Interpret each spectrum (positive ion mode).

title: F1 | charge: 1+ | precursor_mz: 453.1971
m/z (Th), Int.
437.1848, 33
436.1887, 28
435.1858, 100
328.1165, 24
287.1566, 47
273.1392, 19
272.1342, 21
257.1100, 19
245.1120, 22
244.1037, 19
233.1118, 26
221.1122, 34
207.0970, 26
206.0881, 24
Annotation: Best ion formula, uncertain: C26H30ClN2O3+. RT 243 s.

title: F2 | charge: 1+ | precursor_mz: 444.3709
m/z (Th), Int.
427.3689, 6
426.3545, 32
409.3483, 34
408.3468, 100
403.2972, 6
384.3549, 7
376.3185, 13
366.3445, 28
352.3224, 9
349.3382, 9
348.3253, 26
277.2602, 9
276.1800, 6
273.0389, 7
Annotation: Best ion formula, uncertain: C25H50NO5+. RT 257 s.
Peaks:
  276.1800 C13H26NO5+
  348.3253 C23H42NO+
  352.3224 C22H42NO2+
  408.3468 C25H46NO3+
  426.3545 C25H48NO4+

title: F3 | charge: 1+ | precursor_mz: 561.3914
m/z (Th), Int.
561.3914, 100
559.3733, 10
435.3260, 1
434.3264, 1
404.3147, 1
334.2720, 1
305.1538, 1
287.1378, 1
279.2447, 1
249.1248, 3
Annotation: Tentative formulas, best first: C32H53N2O6+ 0.31. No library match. RT 264 s.

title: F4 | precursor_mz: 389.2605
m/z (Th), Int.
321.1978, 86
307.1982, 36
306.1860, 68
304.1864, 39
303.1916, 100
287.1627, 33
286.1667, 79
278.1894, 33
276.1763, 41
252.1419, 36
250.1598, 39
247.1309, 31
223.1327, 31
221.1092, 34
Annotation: Best ion formula, uncertain: C26H33N2O+. Some main peaks are unassigned, so the spectrum may be mixed. RT 278 s.

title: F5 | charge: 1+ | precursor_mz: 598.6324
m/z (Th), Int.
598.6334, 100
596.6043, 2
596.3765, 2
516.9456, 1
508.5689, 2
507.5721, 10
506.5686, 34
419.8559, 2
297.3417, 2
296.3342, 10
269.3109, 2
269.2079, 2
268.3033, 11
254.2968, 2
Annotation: Best ion formula, uncertain: C42H80N+. Likely class: Benzene and substituted derivatives. RT 382 s.
Peaks:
  506.5686 C35H72N+
  598.6334 C42H80N+ precursor

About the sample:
Mass spectrometer: microQTOF
Run type: standard
Method: microQTOF
Material: Scytonemin A
Project: Freshwater Cyanobacteria Standards University of Hawaii at Manoa
Tags: Freshwater Cultured Cyanobacteria
MassIVE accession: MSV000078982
